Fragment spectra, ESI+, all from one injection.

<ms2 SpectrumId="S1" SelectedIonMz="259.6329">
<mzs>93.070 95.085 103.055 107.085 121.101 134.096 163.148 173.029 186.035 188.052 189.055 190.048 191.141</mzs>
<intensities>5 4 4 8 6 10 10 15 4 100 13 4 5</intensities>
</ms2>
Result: Formula: undetermined. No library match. It comes off at 9.9 min.

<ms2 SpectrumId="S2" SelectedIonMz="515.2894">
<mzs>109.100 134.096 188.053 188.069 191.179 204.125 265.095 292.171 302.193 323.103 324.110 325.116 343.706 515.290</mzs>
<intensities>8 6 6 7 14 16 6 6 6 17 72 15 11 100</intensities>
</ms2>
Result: Fragments with one fitting formula: 134.096 C9H12N+, 109.100 C8H13+. Formula: undetermined. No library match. It comes off at 10.2 min.

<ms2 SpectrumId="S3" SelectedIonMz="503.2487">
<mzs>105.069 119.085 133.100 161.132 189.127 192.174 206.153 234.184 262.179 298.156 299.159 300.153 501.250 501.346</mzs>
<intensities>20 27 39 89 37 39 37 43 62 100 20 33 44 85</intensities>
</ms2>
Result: Fragments with one fitting formula: 161.132 C12H17+, 133.100 C10H13+, 119.085 C9H11+, 105.069 C8H9+. Formula: undetermined. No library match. It comes off at 10.0 min.

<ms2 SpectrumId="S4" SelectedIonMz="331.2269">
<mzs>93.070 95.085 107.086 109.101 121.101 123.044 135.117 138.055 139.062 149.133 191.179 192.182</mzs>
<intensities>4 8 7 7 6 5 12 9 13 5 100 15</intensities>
<annotation>"C7H9+" "C7H11+" "C8H11+" "C8H13+" "C9H13+" "C7H7O2+" "C10H15+" "" "" "C11H17+" "" ""</annotation>
</ms2>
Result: C21H31O3+; most likely C21H30O3 as [M+H]+. No structure assigned. Confidence 0.83. It comes off at 9.1 min.

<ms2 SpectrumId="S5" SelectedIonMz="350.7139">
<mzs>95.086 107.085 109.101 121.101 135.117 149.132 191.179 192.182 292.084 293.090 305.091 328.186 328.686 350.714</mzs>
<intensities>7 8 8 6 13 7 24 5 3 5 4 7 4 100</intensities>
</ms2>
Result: Fragments with one fitting formula: 149.132 C11H17+, 135.117 C10H15+, 121.101 C9H13+, 109.101 C8H13+, 107.085 C8H11+, 95.086 C7H11+. Formula: undetermined. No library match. It comes off at 9.6 min.

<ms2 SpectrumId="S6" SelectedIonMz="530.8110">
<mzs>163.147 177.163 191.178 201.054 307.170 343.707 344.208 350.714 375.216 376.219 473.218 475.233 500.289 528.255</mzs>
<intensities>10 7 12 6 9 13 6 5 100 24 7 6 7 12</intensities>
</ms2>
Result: Fragments with one fitting formula: 163.147 C12H19+. Formula: undetermined. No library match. It comes off at 9.5 min.

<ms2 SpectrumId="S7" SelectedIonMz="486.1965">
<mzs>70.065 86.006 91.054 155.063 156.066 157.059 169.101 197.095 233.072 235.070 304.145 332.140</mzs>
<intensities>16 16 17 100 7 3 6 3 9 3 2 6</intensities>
<annotation>"C4H8N+ pyrrolinium (proline/pyrrolidine immonium)" "C3H4NS+" "C7H7+ benzyl/tropylium" "C7H11N2S+ (piece *N1CCCC1c1nccs1)" "" "" "C13H13+" "" "C14H14ClO+ (piece *C(=O)C(C)=CCC(=CCl)Cc1ccccc1)" "" "" ""</annotation>
</ms2>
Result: Likely CC(=CCC(=CCl)Cc1ccccc1)C(=O)NC(C(=O)N1CCCC1c1nccs1)C(C)C (C26H32ClN3O2S, [M+H]+). Likely class: Carboxylic acids and derivatives. Confidence 0.76. It comes off at 10.0 min.
Possible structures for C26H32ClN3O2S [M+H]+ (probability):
CC(=CCC(=CCl)Cc1ccccc1)C(=O)NC(C(=O)N1CCCC1c1nccs1)C(C)C 76%
not listed 24%

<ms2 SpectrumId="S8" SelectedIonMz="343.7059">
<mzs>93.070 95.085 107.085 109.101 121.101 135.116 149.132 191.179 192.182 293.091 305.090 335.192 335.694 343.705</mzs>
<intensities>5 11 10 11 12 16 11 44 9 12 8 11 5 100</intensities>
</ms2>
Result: Fragments with one fitting formula: 135.116 C10H15+, 121.101 C9H13+, 109.101 C8H13+, 107.085 C8H11+, 95.085 C7H11+, 93.070 C7H9+. Formula: undetermined. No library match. It comes off at 9.8 min.

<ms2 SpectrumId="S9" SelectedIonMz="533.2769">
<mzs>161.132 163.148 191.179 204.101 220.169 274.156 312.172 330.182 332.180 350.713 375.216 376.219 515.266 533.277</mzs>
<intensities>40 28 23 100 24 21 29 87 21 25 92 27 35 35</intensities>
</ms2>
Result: Neutral losses: H2O to 515.266. Fragments with one fitting formula: 163.148 C12H19+, 161.132 C12H17+. Formula: undetermined. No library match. It comes off at 9.7 min.

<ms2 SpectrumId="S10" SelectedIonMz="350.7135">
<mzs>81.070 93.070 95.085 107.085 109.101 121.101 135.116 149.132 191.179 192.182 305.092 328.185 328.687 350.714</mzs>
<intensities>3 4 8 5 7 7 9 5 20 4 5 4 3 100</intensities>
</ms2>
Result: Fragments with one fitting formula: 149.132 C11H17+, 135.116 C10H15+, 121.101 C9H13+, 109.101 C8H13+, 107.085 C8H11+, 95.085 C7H11+, 93.070 C7H9+, 81.070 C6H9+. Formula: undetermined. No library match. It comes off at 10.2 min.

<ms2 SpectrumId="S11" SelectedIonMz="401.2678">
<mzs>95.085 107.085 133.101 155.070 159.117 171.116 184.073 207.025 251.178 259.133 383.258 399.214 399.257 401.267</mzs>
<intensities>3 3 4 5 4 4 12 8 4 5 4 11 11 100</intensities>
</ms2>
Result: Neutral losses: H2O to 383.258. Fragments with one fitting formula: 171.116 C13H15+, 159.117 C12H15+, 133.101 C10H13+, 107.085 C8H11+, 95.085 C7H11+. Formula: undetermined. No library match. It comes off at 10.3 min.

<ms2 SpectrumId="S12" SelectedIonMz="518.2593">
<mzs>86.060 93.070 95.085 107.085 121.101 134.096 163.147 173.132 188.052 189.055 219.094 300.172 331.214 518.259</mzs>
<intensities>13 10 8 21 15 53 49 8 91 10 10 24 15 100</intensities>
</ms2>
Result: Fragments with one fitting formula: 173.132 C13H17+, 163.147 C12H19+, 134.096 C9H12N+, 121.101 C9H13+, 107.085 C8H11+, 95.085 C7H11+, 93.070 C7H9+, 86.060 C4H8NO+. Formula: undetermined. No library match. It comes off at 9.9 min.

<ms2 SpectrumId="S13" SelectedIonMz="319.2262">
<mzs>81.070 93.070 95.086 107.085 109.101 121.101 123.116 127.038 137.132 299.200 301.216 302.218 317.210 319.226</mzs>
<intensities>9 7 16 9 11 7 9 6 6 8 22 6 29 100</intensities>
<annotation>"C6H9+" "C7H9+" "C7H11+" "C8H11+" "C8H13+" "C9H13+" "C9H15+" "" "C10H17+" "" "C20H29O2+ (H2O lost)" "" "" "precursor"</annotation>
</ms2>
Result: Composition C20H31O3+; not identified further. Confidence 1.00. It comes off at 9.1 min.

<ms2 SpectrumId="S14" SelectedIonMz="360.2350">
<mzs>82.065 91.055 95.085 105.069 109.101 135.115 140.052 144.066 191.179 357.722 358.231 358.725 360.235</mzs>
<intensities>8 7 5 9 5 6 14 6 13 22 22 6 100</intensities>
<annotation>"C5H8N+" "C7H7+" "C7H11+" "C8H9+" "C8H13+" "C10H15+" "C7H10NS+" "" "" "" "" "" ""</annotation>
</ms2>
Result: Tentative composition C22H34NOS+. A better scan would help confirm this. Confidence 0.82. It comes off at 9.7 min.

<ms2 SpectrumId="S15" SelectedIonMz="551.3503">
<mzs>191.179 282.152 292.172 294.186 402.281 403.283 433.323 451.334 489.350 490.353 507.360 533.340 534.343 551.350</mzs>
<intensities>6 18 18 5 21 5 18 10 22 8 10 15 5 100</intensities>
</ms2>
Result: Neutral losses: H2O to 533.340, CO2 to 507.360. Candidate ion formulas, none certain: C30H51N2O5S+, score 0.71. Assuming C30H51N2O5S+: fragments: 533.340 C30H49N2O4S+, 507.360 C29H51N2O3S+, 489.350 C29H49N2O2S+, 451.334 C26H47N2O2S+, 433.323 C26H45N2OS+, 402.281 C25H40NOS+, 294.186 C20H24NO+, 292.172 C17H26NOS+, 282.152 C15H24NO2S+. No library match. It comes off at 9.9 min.

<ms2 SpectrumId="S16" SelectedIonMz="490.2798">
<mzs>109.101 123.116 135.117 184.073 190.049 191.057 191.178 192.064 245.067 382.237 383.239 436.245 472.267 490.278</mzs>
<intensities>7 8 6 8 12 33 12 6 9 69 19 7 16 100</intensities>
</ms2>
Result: Neutral losses: H2O to 472.267. Fragments with one fitting formula: 135.117 C10H15+, 123.116 C9H15+, 109.101 C8H13+. Formula: undetermined. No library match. It comes off at 8.8 min.

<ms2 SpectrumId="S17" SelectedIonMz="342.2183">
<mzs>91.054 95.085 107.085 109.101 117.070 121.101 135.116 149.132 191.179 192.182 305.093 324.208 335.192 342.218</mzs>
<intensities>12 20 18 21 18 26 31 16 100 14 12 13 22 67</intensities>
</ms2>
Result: Neutral losses: H2O to 324.208. Fragments with one fitting formula: 149.132 C11H17+, 135.116 C10H15+, 121.101 C9H13+, 117.070 C9H9+, 109.101 C8H13+, 107.085 C8H11+, 95.085 C7H11+, 91.054 C7H7+. Candidate ion formulas, none certain: C18H33NO3P+, score 0.21. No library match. It comes off at 10.1 min.

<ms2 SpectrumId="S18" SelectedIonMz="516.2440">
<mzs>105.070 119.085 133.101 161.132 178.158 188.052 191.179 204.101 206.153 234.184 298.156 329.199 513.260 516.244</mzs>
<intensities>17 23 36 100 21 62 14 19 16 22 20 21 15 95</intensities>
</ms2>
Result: Fragments with one fitting formula: 161.132 C12H17+, 133.101 C10H13+, 119.085 C9H11+, 105.070 C8H9+. Formula: undetermined. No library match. It comes off at 9.1 min.

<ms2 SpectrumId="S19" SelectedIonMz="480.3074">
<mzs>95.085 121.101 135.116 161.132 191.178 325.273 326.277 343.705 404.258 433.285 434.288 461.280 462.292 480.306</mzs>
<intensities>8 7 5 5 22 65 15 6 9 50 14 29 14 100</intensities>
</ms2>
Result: Tentative composition C23H47NO7P+. It comes off at 9.5 min.

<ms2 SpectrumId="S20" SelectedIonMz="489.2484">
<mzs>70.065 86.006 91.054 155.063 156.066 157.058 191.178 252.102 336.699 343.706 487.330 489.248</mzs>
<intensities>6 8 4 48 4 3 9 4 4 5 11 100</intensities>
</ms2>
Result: Composition C25H39ClN2NaO4+; not identified further. Another ion of the same compound would help confirm this. It comes off at 9.8 min.

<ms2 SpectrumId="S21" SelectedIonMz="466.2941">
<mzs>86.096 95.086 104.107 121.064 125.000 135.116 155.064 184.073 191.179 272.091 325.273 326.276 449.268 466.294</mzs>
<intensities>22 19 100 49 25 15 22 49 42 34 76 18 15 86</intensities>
<annotation>"C5H12N+" "C7H11+" "C5H14NO+" "C8H9O+" "C2H6O4P+" "C10H15+" "" "C5H15NO4P+" "" "" "C20H37O3+" "" "" "precursor"</annotation>
</ms2>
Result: Tentative composition C22H45NO7P+. A better scan would help confirm this. Confidence 0.85. It comes off at 9.3 min.

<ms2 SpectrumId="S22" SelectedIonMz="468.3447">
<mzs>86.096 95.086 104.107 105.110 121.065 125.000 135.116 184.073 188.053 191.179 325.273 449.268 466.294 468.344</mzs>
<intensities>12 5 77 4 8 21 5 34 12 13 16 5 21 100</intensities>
<annotation>"C5H12N+" "C7H11+" "C5H14NO+" "" "C8H9O+" "C2H6O4P+" "C10H15+" "C5H15NO4P+" "" "" "C20H37O3+" "" "" "precursor"</annotation>
</ms2>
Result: Probably LPC O-15:0, C23H50NO6P, as [M+H]+. Confidence 0.77. It comes off at 9.3 min.

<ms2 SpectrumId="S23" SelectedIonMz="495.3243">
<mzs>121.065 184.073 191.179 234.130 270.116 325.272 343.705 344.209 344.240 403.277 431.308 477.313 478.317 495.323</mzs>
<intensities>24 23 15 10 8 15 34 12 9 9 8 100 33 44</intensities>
<annotation>"C8H9O+" "C9H12O4+•" "" "C14H20NS+" "C13H20NO3S+" "C20H37O3+" "" "" "C22H34NS+" "C24H39N2OS+ (C3H8O3 lost)" "C26H43N2OS+ (CH2O2 + H2O lost)" "C27H45N2O3S+ (H2O lost)" "" "precursor"</annotation>
</ms2>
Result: C27H47N2O4S+; most likely C27H46N2O4S as [M+H]+. No structure assigned. Confidence 0.76. It comes off at 9.4 min.

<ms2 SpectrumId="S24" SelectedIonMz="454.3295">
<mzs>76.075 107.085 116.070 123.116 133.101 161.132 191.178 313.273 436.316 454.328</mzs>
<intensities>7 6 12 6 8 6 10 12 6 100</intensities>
<annotation>"C3H10NO+" "C8H11+" "C5H10NO2+" "C9H15+" "C10H13+" "C12H17+" "" "C19H37O3+" "" "precursor"</annotation>
</ms2>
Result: Tentative composition C29H44NO3+. Confidence 0.79. It comes off at 9.8 min.
Possible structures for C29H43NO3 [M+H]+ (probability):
CC1c2oncc2CC2(C)C1CCC1(C)C3CCC4(CO)CCC(C)(C)CC4C3C(=O)CC21 12%
CCC(CCC(C=O)C1CCC2C3CC(=NO)C4=CC(=O)C=CC4(C)C3CCC12C)C(C)C 3%
not listed 85%

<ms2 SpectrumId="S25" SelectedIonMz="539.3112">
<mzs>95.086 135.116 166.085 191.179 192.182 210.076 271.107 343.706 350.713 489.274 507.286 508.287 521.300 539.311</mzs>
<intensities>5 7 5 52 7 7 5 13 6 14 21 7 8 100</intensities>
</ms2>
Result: Neutral losses: H2O to 521.300, CH4O to 507.286. Fragments with one fitting formula: 135.116 C10H15+, 95.086 C7H11+. Formula: undetermined. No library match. It comes off at 9.9 min.

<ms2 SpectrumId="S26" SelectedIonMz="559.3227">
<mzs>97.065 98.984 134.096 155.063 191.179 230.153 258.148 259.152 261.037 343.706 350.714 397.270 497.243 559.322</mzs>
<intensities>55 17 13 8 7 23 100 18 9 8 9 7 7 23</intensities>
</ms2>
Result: Fragments with one fitting formula: 134.096 C9H12N+, 97.065 C6H9O+. Formula: undetermined. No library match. It comes off at 9.2 min.

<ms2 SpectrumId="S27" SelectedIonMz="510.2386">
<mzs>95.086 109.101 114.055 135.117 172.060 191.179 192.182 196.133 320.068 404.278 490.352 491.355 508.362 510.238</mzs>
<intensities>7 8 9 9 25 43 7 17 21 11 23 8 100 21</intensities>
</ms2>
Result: Fragments with one fitting formula: 135.117 C10H15+, 114.055 C5H8NO2+, 109.101 C8H13+, 95.086 C7H11+. Formula: undetermined. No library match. It comes off at 8.7 min.

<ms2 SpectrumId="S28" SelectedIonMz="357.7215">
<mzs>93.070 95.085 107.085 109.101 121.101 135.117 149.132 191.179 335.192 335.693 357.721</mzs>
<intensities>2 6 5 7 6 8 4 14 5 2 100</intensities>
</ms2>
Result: Fragments with one fitting formula: 149.132 C11H17+, 135.117 C10H15+, 121.101 C9H13+, 109.101 C8H13+, 107.085 C8H11+, 95.085 C7H11+, 93.070 C7H9+. Formula: undetermined. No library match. It comes off at 9.4 min.

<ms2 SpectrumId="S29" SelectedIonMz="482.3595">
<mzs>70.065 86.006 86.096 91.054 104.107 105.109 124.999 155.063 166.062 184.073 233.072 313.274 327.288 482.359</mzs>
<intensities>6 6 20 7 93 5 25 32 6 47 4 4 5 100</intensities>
<annotation>"C4H8N+" "" "C5H12N+" "C7H7+" "C5H14NO+" "" "C2H6O4P+" "" "C5H13NO3P+" "C5H15NO4P+" "" "C19H37O3+" "C20H39O3+" "precursor"</annotation>
</ms2>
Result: Probably LPC O-16:0, C24H52NO6P, as [M+H]+. Confidence 0.88. It comes off at 10.3 min.

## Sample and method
Organism: Smenospongia (sponge)
Setting: Florida Keys
Method: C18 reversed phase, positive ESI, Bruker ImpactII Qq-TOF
Material: frozen sponge tissue
Extract: dichloromethane-methanol (1:1)
Title: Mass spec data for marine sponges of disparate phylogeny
Keywords: Marine sponge, Natural products
